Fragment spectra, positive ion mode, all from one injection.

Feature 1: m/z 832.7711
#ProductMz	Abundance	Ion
240.266	2
535.518	2
547.471	16	C35H63O4+
549.488	6	C35H65O4+
561.533	1
575.500	100	C37H67O4+
815.756	2
825.810	2
832.773	39	C53H102NO5+ (precursor)
Result: Ion C53H102NO5+, likely [M+NH4]+ of C53H98O5; structure open. Class: Glycerolipids. Estimated probability 0.87. Retention 10.7 min.

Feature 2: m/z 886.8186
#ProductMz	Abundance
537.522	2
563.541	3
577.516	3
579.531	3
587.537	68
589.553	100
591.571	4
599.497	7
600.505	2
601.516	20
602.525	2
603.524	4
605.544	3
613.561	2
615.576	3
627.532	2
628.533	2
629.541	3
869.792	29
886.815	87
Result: Precursor loses NH3 to 869.792. Formula: undetermined. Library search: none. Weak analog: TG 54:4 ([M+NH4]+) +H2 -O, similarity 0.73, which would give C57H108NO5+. Retention 10.8 min.

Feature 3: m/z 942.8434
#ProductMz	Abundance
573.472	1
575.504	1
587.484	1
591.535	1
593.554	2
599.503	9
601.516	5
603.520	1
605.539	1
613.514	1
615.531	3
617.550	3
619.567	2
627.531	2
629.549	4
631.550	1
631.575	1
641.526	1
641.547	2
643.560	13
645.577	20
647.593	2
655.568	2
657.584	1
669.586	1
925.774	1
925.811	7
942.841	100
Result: Composition C60H112NO6+; not identified further. Retention 10.8 min.

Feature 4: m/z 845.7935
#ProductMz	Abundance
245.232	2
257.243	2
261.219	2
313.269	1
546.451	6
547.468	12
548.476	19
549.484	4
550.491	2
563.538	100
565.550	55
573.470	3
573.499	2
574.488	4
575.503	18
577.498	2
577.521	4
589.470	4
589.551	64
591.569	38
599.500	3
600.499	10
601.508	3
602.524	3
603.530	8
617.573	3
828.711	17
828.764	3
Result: Ion formula probably C55H105O5+. This ion alone may not settle the call. Retention 11.0 min.

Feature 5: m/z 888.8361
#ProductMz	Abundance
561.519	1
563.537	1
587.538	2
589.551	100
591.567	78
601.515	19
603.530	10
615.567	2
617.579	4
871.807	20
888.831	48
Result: Ion formula probably C57H110NO5+. This ion alone may not settle the call. Retention 11.0 min.

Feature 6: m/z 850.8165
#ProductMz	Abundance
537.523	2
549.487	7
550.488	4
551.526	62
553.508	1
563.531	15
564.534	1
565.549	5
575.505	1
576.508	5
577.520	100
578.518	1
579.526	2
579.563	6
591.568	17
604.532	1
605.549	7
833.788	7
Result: Ion formula probably C54H108NO5+. A better scan would help confirm this. Retention 11.0 min.

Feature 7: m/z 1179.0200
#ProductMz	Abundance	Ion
261.221	2
339.289	1
573.485	1
575.503	2
577.516	2
597.485	7
599.501	17
601.515	16
603.531	8
605.550	1
617.512	1
625.520	1
855.732	1
857.752	1
861.731	2	C57H97O5+
863.741	3
877.732	1
879.740	48	C57H99O6+
881.755	43	C57H101O6+
883.772	4	C57H103O6+
905.758	3	C59H101O6+
907.771	1
1161.994	2	C75H133O8+
1179.021	100	C75H136NO8+ (precursor)
Result: Ion formula probably C75H136NO8+. Estimated probability 0.66. Retention 11.0 min.
Chance of each structure for C75H132O8 [M+NH4]+: CCC=CCC=CCC=CCCCCCCCC(=O)OC(COC(=O)CCCCCCCC=CCC=CCCCCC)COC(=O)CCCCCC(CCCCCCCCCCC)OC(=O)CCCCCCCC=CCCCCCCCC (in silico) 0.11 | not listed 0.89

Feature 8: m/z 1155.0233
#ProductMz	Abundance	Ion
243.211	1
261.221	2	C18H29O+
263.236	1
339.289	1
525.466	1
573.486	9
575.501	14
577.516	15
579.527	1
599.501	22
601.516	25
603.533	10
605.544	1
837.728	4	C55H97O5+
839.736	1
853.723	2
855.739	47	C55H99O6+
857.756	9	C55H101O6+
863.742	2
872.773	1
874.782	1
881.757	36	C57H101O6+
883.771	6	C57H103O6+
898.788	1
1137.994	3	C73H133O8+
1155.021	100	C73H136NO8+ (precursor)
Result: [M+NH4]+ of C73H132O8; a weak lead is CCCCCC=CCC=CCCCCCCCC(=O)OCC(COC(=O)CCCCCCCC=CCC=CCCCCC)OC(=O)CCCCCC(CCCCCCCCCCC)OC(=O)CCCCCCCCCCCCCCC or something close to it. Class: Glycerolipids. Estimated probability 0.53. Retention 11.2 min.
Chance of each structure for C73H132O8 [M+NH4]+: CCCCCC=CCC=CCCCCCCCC(=O)OCC(COC(=O)CCCCCCCC=CCC=CCCCCC)OC(=O)CCCCCCCC(CCCCCCCCC)OC(=O)CCCCCCCCCCCCCCC 0.22 | CCCCCC=CCC=CCCCCCCCC(=O)OCC(COC(=O)CCCCCCCC=CCC=CCCCCC)OC(=O)CCCCCC(CCCCCCCCCCC)OC(=O)CCCCCCCCCCCCCCC 0.18 | CCCCCC=CCC=CCCCCCCCC(=O)OCC(COC(=O)CCCCCCCC=CCC=CCCCCC)OC(=O)CCCC(CCCCCCCCCCCCC)OC(=O)CCCCCCCCCCCCCCC 0.13 | not listed 0.47

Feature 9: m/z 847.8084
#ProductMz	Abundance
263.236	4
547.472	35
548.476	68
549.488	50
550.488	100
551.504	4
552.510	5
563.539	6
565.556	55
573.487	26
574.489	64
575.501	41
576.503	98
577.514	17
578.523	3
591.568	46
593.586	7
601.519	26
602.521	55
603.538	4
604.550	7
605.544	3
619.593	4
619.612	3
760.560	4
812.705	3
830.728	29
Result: Composition C55H107O5+; not identified further. This ion alone may not settle the call. Retention 11.2 min.

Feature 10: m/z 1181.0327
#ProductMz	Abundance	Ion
261.221	2
339.291	1
575.498	1
577.515	2
597.483	2
599.501	20
601.518	23
603.533	16
605.547	3
625.521	1
627.531	1
629.545	1
769.635	1
855.729	1
863.744	4	C57H99O5+
865.756	2
879.744	4	C57H99O6+
881.756	59	C57H101O6+
883.771	20	C57H103O6+
898.777	1
907.768	4
909.784	1
1164.005	2
1181.037	100	C75H138NO8+ (precursor)
Result: Ion formula probably C75H138NO8+. Class: Glycerolipids. Estimated probability 0.65. Retention 11.2 min.

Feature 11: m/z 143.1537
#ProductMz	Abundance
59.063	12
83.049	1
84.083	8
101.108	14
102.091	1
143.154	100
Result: Ion C8H19N2+, likely [M+H]+ of C8H18N2; structure open. Retention 11.2 min.

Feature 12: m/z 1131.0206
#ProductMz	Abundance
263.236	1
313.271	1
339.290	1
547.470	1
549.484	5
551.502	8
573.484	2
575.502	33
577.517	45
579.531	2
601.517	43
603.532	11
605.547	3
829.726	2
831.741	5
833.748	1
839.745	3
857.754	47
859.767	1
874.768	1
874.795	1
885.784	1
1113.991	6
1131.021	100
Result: Ion C71H136NO8+, likely [M+NH4]+ of C71H132O8; structure open. Retention 11.3 min.

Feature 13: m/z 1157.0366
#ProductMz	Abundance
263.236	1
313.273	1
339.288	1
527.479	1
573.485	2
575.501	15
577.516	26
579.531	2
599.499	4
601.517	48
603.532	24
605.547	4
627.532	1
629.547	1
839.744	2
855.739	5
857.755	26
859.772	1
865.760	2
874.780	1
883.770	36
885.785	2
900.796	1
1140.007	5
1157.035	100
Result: Ion C73H138NO8+, likely [M+NH4]+ of C73H134O8; structure open. Retention 11.3 min.

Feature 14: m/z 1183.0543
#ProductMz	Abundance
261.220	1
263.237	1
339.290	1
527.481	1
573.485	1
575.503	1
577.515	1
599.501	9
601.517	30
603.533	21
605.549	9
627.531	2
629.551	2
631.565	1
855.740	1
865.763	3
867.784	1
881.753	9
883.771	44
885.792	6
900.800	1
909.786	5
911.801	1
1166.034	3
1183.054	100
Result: Ion C75H140NO8+, likely [M+NH4]+ of C75H136O8; structure open. Retention 11.4 min.

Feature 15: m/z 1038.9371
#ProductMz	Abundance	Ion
315.268	1	C22H35O+
339.288	1
599.499	1	C39H67O4+
601.510	1
625.514	2
627.532	1	C41H71O4+
653.548	7	C43H73O4+
655.554	1
661.605	1
681.583	1	C45H77O4+
687.631	1	C45H83O4+
689.636	13	C44H83NO4+•
691.661	1	C45H87O4+
715.658	3	C47H87O4+
717.684	1
737.629	1
739.658	7	C49H87O4+
741.671	5	C49H89O4+
743.688	2	C49H91O4+
765.671	1	C51H89O4+
880.744	1
1003.891	1
1017.852	1
1021.905	14
1021.977	1
1038.936	100	C67H124NO6+ (precursor)
Result: Composition C67H124NO6+; not identified further. Class: Glycerolipids. Estimated probability 0.93. Retention 11.4 min.

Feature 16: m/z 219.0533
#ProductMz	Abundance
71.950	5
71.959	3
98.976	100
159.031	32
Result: Reads as metal adduct ion. Estimated probability 0.60. Retention 11.4 min.

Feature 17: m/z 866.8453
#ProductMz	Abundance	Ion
236.239	10
262.253	50	C18H32N+
263.257	5
264.271	21
364.355	9
523.457	3
523.466	5
537.521	18	C35H69O3+
551.493	7
565.518	15
565.547	17
565.584	4
566.555	6
567.550	6
578.534	9
579.532	28
584.577	29
586.587	34
592.541	7
593.586	100	C39H77O3+
610.587	4
612.606	19
621.623	46
649.646	6	C43H85O3+
779.638	4
789.553	4
849.839	9
864.074	7
Result: Ion formula probably C55H112NO5+. Class: Glycerolipids. A better scan would help confirm this. Estimated probability 0.87. Retention 11.4 min.

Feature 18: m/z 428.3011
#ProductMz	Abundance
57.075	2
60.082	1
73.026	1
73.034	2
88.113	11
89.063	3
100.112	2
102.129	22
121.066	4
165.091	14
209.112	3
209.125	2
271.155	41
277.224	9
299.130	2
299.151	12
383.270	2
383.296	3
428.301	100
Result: Small ions: 121.066 C8H9O+, 102.129 C6H16N+. Formula: undetermined. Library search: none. Retention 11.5 min.

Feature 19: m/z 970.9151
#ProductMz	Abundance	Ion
88.113	10
350.379	2
573.474	3
577.514	3
585.521	2
599.492	5
599.517	3
601.494	3
601.521	9	C39H69O4+
603.531	19	C39H71O4+
605.574	2
621.617	4	C41H81O3+
629.539	2
645.614	2
647.634	4
669.617	7	C45H81O3+
671.631	51	C45H83O3+
673.646	100	C45H85O3+
675.666	4	C45H87O3+
685.590	2
685.615	2
687.628	4	C45H83O4+
697.634	6
699.651	2
699.675	2
953.824	3
953.887	27	C63H117O5+
967.867	3
Result: Ion formula probably C63H120NO5+. This ion alone may not settle the call. Estimated probability 0.78. Retention 11.5 min.

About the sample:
Source: Homo sapiens
Treatment: before acute exercise
Method: QTOF positive mode
Material: subcutaneous adipose tissue
Dataset: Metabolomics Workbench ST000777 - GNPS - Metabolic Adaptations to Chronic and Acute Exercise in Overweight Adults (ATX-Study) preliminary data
